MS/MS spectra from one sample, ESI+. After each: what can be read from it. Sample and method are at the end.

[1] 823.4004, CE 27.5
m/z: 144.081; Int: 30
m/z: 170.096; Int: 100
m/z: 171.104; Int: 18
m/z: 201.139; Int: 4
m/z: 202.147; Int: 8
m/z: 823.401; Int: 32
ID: By mass alone: 170.096 C12H12N+, 144.081 C10H10N+.

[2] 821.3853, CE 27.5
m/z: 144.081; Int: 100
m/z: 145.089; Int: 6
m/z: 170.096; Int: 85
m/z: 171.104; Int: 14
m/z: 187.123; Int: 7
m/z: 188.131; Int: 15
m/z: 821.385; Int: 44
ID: By mass alone: 170.096 C12H12N+, 144.081 C10H10N+.

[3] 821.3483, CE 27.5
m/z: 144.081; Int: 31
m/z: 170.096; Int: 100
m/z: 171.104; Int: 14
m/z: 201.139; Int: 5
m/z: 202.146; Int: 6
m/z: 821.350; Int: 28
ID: By mass alone: 170.096 C12H12N+, 144.081 C10H10N+.

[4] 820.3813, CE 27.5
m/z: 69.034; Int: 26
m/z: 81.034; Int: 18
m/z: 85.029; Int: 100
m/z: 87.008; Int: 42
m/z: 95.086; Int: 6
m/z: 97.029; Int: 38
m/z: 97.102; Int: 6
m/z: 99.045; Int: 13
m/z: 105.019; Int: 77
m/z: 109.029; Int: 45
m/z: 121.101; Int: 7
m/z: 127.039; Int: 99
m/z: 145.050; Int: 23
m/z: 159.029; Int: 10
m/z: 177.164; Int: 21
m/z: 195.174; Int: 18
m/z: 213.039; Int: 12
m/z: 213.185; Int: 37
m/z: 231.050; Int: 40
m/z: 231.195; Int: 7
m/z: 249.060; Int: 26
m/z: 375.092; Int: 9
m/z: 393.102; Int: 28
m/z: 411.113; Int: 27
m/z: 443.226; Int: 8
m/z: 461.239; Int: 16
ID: By mass alone: 159.029 C6H7O5+, 127.039 C6H7O3+, 121.101 C9H13+, 109.029 C6H5O2+, 105.019 C3H5O4+, 99.045 C5H7O2+, 97.102 C7H13+, 97.029 C5H5O2+, 95.086 C7H11+, 87.008 C3H3O3+, 85.029 C4H5O2+.

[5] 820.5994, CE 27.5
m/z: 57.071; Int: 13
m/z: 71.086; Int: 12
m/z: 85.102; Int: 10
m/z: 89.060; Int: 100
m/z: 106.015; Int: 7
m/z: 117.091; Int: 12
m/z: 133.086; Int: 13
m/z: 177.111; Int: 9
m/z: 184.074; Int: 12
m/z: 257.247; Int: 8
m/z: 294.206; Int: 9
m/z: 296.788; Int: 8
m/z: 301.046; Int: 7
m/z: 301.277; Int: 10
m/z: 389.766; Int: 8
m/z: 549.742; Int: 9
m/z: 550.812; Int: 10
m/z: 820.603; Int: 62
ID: C40H86NO15+; most likely C40H82O15 as [M+NH4]+. No structure assigned. Confidence 0.81.
Fragment ions: 57.071 C4H9+; 71.086 C5H11+; 85.102 C6H13+; 89.060 C4H9O2+; 117.091 C6H13O2+; 133.086 C6H13O3+; 257.247 C16H33O2+; 294.206 C17H28NO3+; 820.603 C40H86NO15+ (precursor)
Possible structures for C40H82O15 [M+NH4]+ (probability): CCCCCCCCCCCCOCCOCCOCCOCCOCCOCCOCCOCCOCCOCCOCCOCCOCCOCCO (0.30); none of these (0.70)

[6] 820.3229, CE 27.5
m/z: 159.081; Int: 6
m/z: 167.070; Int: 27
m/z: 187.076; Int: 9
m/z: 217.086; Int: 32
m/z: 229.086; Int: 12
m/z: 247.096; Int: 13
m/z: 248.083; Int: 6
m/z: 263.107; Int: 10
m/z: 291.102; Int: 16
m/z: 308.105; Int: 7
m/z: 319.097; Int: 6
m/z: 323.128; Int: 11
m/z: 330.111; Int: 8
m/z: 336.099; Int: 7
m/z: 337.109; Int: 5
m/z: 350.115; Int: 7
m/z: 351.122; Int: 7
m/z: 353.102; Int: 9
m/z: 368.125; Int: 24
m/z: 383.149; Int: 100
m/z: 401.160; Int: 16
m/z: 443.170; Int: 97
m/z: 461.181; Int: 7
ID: Ion formula probably C36H54NO20+. Confidence 0.60.
Fragment ions: 159.081 C11H11O+; 167.070 C9H11O3+; 187.076 C12H11O2+; 217.086 C13H13O3+; 229.086 C14H13O3+; 263.107 C18H15O2+; 291.102 C19H15O3+; 319.097 C20H15O4+; 323.128 C20H19O4+; 353.102 C20H17O6+; 368.125 C21H20O6+•; 383.149 C22H23O6+; 401.160 C22H25O7+; 443.170 C24H27O8+; 461.181 C24H29O9+

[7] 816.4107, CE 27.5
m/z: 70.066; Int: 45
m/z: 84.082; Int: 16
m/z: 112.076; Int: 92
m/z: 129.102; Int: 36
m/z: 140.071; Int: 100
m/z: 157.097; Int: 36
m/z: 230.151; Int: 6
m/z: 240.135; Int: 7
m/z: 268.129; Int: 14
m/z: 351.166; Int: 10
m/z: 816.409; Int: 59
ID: By mass alone: 157.097 C7H13N2O2+, 140.071 C7H10NO2+, 129.102 C6H13N2O+, 112.076 C6H10NO+, 84.082 C5H10N+. Possible markers: 84.082 (lysine or pipecolate immonium).

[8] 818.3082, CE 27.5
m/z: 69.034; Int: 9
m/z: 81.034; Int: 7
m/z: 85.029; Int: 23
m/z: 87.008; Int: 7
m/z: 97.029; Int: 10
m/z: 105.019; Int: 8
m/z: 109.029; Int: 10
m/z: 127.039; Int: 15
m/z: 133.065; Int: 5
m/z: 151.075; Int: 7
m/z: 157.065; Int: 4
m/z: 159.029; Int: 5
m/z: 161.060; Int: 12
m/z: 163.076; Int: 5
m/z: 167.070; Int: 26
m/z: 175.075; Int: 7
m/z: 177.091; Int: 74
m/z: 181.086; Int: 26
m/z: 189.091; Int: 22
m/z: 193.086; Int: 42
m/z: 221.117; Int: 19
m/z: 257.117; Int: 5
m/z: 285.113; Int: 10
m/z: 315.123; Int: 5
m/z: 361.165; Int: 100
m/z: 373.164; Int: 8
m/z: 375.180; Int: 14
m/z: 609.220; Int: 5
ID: Ion formula probably C36H52NO20+. Confidence 0.80.
Fragment ions: 69.034 C4H5O+; 81.034 C5H5O+; 85.029 C4H5O2+; 87.008 C3H3O3+; 97.029 C5H5O2+; 105.019 C3H5O4+; 109.029 C6H5O2+; 127.039 C6H7O3+; 133.065 C9H9O+; 151.075 C9H11O2+; 157.065 C11H9O+; 159.029 C6H7O5+; 161.060 C10H9O2+; 163.076 C10H11O2+; 167.070 C9H11O3+; 175.075 C11H11O2+; 177.091 C11H13O2+; 181.086 C10H13O3+; 189.091 C12H13O2+; 193.086 C11H13O3+; 221.117 C13H17O3+; 257.117 C16H17O3+; 285.113 C17H17O4+; 315.123 C18H19O5+; 361.165 C20H25O6+; 373.164 C21H25O6+; 375.180 C21H27O6+; 609.220 C29H37O14+

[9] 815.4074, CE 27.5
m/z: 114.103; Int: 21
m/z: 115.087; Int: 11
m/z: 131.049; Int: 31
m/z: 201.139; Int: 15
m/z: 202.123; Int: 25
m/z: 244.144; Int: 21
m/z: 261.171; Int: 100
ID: By mass alone: 115.087 C5H11N2O+, 114.103 C5H12N3+.

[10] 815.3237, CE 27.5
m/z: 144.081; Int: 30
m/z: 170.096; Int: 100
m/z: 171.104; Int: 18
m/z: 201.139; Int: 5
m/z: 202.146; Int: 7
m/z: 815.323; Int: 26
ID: By mass alone: 170.096 C12H12N+, 144.081 C10H10N+.

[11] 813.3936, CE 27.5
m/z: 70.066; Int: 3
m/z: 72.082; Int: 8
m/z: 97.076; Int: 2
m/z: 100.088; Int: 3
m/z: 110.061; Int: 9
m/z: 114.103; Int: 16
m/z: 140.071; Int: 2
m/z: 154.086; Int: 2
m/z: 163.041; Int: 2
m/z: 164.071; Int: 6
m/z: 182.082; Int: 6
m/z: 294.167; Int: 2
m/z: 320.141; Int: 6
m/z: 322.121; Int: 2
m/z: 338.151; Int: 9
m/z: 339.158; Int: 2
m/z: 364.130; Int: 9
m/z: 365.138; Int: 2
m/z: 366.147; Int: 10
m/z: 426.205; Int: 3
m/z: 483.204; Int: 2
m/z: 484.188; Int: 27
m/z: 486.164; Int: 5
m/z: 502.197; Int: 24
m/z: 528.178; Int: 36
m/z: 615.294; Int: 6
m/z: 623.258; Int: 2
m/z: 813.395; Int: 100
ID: By mass alone: 140.071 C7H10NO2+, 114.103 C5H12N3+, 110.061 C6H8NO+, 97.076 C5H9N2+.

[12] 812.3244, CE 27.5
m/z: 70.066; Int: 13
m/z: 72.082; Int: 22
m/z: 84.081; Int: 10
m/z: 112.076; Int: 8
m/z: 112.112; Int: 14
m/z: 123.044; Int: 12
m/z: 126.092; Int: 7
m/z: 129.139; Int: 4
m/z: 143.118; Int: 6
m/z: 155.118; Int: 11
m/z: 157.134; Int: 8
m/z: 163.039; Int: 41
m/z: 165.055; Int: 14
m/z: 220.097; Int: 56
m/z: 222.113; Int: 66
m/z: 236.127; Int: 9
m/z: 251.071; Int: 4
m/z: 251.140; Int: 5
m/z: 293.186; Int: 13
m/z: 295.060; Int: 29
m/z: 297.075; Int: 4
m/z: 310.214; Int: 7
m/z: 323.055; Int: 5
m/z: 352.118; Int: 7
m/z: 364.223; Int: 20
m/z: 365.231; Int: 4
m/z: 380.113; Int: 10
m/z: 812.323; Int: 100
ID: By mass alone: 157.134 C8H17N2O+, 155.118 C8H15N2O+, 143.118 C7H15N2O+, 129.139 C7H17N2+, 126.092 C7H12NO+, 123.044 C7H7O2+, 112.112 C7H14N+, 112.076 C6H10NO+, 84.081 C5H10N+. Possible markers: 84.081 (lysine or pipecolate immonium).

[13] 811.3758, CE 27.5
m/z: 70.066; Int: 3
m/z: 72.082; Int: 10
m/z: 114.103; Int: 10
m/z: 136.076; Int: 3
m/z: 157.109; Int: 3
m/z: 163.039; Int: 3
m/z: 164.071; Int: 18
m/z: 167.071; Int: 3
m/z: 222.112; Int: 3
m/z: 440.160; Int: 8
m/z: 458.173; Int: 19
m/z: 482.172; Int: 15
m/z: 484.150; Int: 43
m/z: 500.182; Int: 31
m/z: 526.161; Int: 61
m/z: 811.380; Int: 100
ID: By mass alone: 167.071 C9H11O3+, 136.076 C8H10NO+, 114.103 C5H12N3+.

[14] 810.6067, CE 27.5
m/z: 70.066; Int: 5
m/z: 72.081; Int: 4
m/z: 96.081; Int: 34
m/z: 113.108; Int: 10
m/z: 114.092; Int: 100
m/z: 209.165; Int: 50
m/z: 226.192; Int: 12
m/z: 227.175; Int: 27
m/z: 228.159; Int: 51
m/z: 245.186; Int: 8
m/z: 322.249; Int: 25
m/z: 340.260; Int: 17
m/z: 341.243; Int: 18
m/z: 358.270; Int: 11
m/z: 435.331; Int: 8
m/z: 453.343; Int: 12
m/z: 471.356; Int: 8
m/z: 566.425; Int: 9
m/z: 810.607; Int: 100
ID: C42H80N7O8+; most likely C42H79N7O8 as [M+H]+. No structure assigned. Confidence 0.74.
Fragment ions: 70.066 C4H8N+; 72.081 C4H10N+; 96.081 C6H10N+; 113.108 C6H13N2+; 114.092 C6H12NO+; 209.165 C12H21N2O+; 226.192 C12H24N3O+; 227.175 C12H23N2O2+; 228.159 C12H22NO3+; 245.186 C12H25N2O3+; 322.249 C18H32N3O2+; 340.260 C18H34N3O3+; 341.243 C18H33N2O4+; 358.270 C18H36N3O4+; 471.356 C24H47N4O5+; 566.425 C25H56N7O7+; 810.607 C42H80N7O8+ (precursor)
Possible structures for C42H79N7O8 [M+H]+ (probability): NCCCCCC(=O)NCCCCCC(=O)NCCCCCC(=O)NCCCCCC(=O)NCCCCCC(=O)NCCCCCC(=O)NCCCCCC(=O)O (in silico) (0.17); none of these (0.83)

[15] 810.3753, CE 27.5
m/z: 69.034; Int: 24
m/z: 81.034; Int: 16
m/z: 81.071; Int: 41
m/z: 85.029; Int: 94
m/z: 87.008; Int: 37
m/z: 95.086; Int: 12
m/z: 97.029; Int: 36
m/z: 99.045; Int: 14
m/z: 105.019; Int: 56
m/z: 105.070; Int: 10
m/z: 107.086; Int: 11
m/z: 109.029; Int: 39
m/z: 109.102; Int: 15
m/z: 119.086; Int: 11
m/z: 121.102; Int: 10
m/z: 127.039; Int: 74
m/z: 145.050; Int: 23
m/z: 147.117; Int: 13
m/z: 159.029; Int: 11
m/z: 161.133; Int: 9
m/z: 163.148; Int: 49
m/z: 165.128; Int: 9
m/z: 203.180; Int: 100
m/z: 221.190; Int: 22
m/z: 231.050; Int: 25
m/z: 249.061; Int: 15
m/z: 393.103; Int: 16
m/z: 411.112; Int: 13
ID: By mass alone: 165.128 C11H17O+, 163.148 C12H19+, 161.133 C12H17+, 159.029 C6H7O5+, 147.117 C11H15+, 127.039 C6H7O3+, 121.102 C9H13+, 119.086 C9H11+, 109.102 C8H13+, 109.029 C6H5O2+, 107.086 C8H11+, 105.070 C8H9+, 105.019 C3H5O4+, 99.045 C5H7O2+, 97.029 C5H5O2+, 95.086 C7H11+, 87.008 C3H3O3+, 85.029 C4H5O2+.

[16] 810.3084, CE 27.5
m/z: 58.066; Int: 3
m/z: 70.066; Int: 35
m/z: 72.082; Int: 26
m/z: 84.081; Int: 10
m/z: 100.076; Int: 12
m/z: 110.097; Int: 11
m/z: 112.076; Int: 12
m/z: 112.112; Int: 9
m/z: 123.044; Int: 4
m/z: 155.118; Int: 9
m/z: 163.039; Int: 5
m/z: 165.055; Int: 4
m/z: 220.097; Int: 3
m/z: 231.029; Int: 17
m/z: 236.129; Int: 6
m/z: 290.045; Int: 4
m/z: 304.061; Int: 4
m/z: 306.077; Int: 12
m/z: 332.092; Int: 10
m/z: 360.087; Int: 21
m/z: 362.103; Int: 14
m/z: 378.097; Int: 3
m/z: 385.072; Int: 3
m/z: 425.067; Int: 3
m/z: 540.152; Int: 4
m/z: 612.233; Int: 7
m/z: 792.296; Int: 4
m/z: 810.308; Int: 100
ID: By mass alone: 155.118 C8H15N2O+, 123.044 C7H7O2+, 112.112 C7H14N+, 112.076 C6H10NO+, 110.097 C7H12N+, 100.076 C5H10NO+, 84.081 C5H10N+. Possible markers: 84.081 (lysine or pipecolate immonium).

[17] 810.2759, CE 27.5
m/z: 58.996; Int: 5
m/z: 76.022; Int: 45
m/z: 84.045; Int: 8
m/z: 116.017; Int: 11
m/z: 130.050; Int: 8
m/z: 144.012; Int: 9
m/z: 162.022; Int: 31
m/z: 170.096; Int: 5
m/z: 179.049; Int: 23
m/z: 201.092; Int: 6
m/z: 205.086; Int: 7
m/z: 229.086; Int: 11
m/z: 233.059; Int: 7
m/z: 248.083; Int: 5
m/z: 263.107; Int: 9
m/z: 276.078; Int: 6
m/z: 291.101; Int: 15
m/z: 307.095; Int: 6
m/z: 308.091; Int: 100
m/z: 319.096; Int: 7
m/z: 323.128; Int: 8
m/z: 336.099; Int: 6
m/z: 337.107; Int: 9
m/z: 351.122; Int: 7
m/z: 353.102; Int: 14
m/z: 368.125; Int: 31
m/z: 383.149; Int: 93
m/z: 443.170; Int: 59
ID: By mass alone: 170.096 C12H12N+, 130.050 C5H8NO3+.

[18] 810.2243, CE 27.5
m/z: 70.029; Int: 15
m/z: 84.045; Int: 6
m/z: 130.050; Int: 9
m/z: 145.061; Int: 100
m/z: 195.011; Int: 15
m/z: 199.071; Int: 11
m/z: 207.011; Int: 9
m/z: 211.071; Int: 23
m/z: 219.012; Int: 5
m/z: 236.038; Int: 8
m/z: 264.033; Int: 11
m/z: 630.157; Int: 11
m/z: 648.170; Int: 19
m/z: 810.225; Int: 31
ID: By mass alone: 145.061 C5H9N2O3+, 130.050 C5H8NO3+.

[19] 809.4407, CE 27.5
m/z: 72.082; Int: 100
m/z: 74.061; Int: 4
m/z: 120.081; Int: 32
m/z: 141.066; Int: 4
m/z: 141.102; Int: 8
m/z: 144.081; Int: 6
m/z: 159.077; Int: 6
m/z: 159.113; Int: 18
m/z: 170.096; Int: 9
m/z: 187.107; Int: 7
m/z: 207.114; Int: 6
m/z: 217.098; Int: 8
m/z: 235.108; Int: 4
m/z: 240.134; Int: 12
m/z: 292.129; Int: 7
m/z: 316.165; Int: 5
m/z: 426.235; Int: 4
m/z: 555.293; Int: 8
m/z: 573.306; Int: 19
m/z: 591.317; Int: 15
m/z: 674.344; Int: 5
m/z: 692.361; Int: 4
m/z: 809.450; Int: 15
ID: By mass alone: 170.096 C12H12N+, 159.113 C7H15N2O2+, 159.077 C6H11N2O3+, 144.081 C10H10N+, 141.102 C7H13N2O+, 120.081 C8H10N+. Possible markers: 120.081 (phenylalanine immonium).

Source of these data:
Study organism: Selaginella moellendorffii
Mass spectrometer: Q Exactive
Dataset: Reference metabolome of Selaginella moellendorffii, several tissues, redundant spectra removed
